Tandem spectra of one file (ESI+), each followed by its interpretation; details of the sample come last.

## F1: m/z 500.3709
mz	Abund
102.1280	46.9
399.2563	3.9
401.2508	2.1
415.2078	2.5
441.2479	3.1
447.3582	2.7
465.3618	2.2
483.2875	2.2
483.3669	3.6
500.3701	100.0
Ion formula probably C29H51NNaO4+. Another ion of the same compound would help confirm this. Confidence 0.80. Eluted at 72 s.
Peak assignments: 500.3701: C29H51NNaO4+ (precursor); 102.1280: C6H16N+

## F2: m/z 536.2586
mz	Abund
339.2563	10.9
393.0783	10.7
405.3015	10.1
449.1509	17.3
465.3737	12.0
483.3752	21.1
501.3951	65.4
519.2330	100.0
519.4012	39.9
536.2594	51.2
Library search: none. Formula: undetermined. Losses from the precursor: NH3 to 519.2330. Eluted at 73 s.

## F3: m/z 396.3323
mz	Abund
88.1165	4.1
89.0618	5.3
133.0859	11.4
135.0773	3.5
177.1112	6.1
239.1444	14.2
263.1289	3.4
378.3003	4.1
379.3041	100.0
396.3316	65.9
Tentatively 2-[2-[2-[2-(2-decoxyethoxy)ethoxy]ethoxy]ethoxy]ethanol, CCCCCCCCCCOCCOCCOCCOCCOCCO or a related isomer (C20H42O6, [M+NH4]+). Class: Organooxygen compounds. This scan alone may not settle the call. Confidence 0.56. Eluted at 73 s.
Possible structures for C20H42O6 [M+NH4]+ (probability): 2-[2-[2-[2-(2-decoxyethoxy)ethoxy]ethoxy]ethoxy]ethanol, CCCCCCCCCCOCCOCCOCCOCCOCCO, p=56%; something else, p=44%
Peak assignments: 396.3316: C20H46NO6+ (precursor); 379.3041: C20H43O6+ (loss of NH3); 177.1112: C8H17O4+; 133.0859: C6H13O3+

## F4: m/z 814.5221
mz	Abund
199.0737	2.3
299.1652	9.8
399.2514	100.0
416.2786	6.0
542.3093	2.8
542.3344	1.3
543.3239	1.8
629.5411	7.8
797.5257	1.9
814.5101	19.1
C36H82NO14P2+; most likely C18H39O7P as [2M+NH4]+. No structure assigned. Another ion of the same compound would help confirm this. Confidence 0.82. Eluted at 75 s.
Peak assignments: 299.1652: C19H23O3+

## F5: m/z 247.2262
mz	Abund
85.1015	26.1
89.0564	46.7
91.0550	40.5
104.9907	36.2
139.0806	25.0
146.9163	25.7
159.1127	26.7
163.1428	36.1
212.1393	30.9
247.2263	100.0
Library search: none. Formula: undetermined. By mass alone: 85.1015 C6H13+. Eluted at 79 s.

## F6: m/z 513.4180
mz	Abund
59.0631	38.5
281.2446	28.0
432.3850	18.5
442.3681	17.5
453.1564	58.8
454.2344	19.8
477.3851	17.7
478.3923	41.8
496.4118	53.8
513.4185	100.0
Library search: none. Formula: undetermined. Eluted at 79 s.

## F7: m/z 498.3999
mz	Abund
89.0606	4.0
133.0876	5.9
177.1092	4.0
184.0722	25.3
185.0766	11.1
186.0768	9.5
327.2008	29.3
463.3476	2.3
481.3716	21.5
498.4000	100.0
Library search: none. Formula: undetermined. Losses from the precursor: NH3 to 481.3716. By mass alone: 89.0606 C4H9O2+. Eluted at 81 s.

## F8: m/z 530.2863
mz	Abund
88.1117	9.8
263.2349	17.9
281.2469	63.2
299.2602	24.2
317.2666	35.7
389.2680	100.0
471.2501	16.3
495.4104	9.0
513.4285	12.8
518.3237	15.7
Ion formula probably C26H45NO8P+. Eluted at 82 s.
Peak assignments: 471.2501: C24H40O7P+ (loss of C2H5NO); 389.2680: C24H37O4+ (loss of C2H8NO4P); 317.2666: C18H37O4+; 299.2602: C21H33N+•; 281.2469: C18H33O2+; 88.1117: C5H14N+

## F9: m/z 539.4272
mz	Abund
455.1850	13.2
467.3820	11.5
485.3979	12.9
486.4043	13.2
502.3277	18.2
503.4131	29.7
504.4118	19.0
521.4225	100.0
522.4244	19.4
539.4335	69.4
Ion formula probably C32H59O6+. Confidence 0.59. Eluted at 82 s.
Peak assignments: 539.4335: C32H59O6+ (precursor); 521.4225: C32H57O5+ (loss of H2O); 486.4043: C32H54O3+•; 485.3979: C32H53O3+ (loss of 3 H2O)

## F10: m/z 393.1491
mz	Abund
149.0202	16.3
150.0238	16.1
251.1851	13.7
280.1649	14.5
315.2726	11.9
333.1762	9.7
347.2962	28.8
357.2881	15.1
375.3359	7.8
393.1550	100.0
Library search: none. Formula: undetermined. Eluted at 86 s.

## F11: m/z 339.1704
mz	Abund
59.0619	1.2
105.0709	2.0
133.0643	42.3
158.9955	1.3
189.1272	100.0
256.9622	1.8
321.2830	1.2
C20H23N2O3+; most likely C20H22N2O3 as [M+H]+. No structure assigned. Confidence 0.87. Eluted at 90 s.
Peak assignments: 189.1272: C13H17O+ (loss of C7H6N2O2); 133.0643: C9H9O+

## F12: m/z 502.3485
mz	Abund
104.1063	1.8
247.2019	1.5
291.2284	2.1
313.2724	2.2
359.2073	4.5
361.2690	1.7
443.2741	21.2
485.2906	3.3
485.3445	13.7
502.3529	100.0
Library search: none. Formula: undetermined. Losses from the precursor: C3H9N to 443.2741. By mass alone: 104.1063 C5H14NO+. Eluted at 92 s.

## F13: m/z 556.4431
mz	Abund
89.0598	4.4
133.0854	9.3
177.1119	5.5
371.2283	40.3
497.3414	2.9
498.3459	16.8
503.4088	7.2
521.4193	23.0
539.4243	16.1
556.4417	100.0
Tentatively Octaethylene glycol monododecyl ether, CCCCCCCCCCCCOCCOCCOCCOCCOCCOCCOCCOCCO or a related isomer (C28H58O9, [M+NH4]+). Eluted at 93 s.

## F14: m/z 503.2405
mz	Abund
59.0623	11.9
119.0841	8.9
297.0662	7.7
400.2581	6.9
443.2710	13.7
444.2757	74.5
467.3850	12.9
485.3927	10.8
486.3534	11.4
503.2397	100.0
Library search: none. Formula: undetermined. Eluted at 97 s.

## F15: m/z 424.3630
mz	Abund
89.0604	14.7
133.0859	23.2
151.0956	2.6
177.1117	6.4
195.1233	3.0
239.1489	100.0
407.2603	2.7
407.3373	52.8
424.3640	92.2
Likely Laureth-5, CCCCCCCCCCCCOCCOCCOCCOCCOCCO or a close isomer (C22H46O6, [M+NH4]+). Class: Organooxygen compounds. Confidence 0.78. Eluted at 102 s.
Possible structures for C22H46O6 [M+NH4]+ (probability): Laureth-5, CCCCCCCCCCCCOCCOCCOCCOCCOCCO, p=78%; CCCCCCCCCCC(C)OCCOCCOCCOCCOCCO, p=4%; something else, p=18%
Peak assignments: 424.3640: C22H50NO6+ (precursor); 407.3373: C22H47O6+ (loss of NH3); 239.1489: C10H23O6+ (loss of C12H27N)

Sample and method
Study design: Plasma from patients in an intensive weight management clinic was profiled by untargeted metabolomics. Patients differed in glycemic status (normoglycemic, pre-diabetic, diabetic) and in the presence of neuropathy. The design supports comparing these groups.
Method: reversed-phase LC-MS QTOF positive mode
Run type: pooled QC
Project: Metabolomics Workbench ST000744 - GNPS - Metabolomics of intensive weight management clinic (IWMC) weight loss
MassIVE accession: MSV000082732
